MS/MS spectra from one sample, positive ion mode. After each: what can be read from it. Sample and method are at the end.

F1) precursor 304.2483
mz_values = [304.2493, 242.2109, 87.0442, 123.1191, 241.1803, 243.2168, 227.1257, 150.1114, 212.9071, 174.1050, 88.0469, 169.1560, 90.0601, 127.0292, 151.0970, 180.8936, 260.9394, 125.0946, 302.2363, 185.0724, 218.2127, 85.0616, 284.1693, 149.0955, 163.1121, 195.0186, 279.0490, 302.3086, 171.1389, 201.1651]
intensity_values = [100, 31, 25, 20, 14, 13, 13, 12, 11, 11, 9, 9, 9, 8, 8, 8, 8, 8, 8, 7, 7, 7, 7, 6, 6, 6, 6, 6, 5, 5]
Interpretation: Ion formula probably C16H34NO4+. tR 4.5 min.

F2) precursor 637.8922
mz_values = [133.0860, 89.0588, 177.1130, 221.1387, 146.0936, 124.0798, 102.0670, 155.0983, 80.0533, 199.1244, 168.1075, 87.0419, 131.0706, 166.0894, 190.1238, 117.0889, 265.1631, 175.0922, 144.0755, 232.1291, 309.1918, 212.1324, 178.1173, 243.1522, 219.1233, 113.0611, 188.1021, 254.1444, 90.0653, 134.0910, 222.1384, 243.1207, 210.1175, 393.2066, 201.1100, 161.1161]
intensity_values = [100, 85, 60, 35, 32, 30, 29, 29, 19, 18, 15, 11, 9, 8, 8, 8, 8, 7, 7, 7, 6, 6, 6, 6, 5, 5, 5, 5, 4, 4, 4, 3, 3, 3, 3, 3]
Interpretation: Small ions: 144.0755 C5H10N3O2+, 131.0706 C6H11O3+, 89.0588 C4H9O2+. Possible markers: 89.0588 (polyethylene glycol unit). tR 4.4 min.

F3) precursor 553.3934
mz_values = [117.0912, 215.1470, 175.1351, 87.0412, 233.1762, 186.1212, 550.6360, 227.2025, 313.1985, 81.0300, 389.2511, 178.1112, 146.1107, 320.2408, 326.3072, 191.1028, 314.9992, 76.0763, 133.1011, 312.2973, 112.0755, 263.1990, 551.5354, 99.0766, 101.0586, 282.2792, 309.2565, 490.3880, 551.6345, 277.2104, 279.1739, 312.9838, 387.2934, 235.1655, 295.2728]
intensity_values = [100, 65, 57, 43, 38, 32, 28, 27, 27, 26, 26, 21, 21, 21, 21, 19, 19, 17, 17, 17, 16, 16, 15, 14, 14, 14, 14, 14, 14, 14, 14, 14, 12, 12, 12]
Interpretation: Small ions: 117.0912 C6H13O2+, 76.0763 C3H10NO+. tR 8.8 min.

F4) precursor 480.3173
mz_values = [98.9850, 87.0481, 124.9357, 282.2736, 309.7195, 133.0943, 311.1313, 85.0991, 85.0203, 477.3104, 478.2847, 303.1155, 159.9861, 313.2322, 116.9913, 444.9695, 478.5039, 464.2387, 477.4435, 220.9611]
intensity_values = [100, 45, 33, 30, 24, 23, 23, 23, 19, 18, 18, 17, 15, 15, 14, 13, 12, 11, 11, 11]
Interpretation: Ion formula probably C24H48O7P+. The selected precursor is its M+1 isotope peak. tR 9.9 min.

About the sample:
Organism: Homo sapiens
Instrument: maXis
Study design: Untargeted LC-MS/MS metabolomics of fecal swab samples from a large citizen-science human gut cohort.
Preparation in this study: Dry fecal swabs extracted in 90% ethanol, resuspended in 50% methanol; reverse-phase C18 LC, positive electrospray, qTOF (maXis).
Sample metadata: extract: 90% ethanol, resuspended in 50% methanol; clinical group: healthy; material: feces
Data set: AmericanGut3K dataset
MassIVE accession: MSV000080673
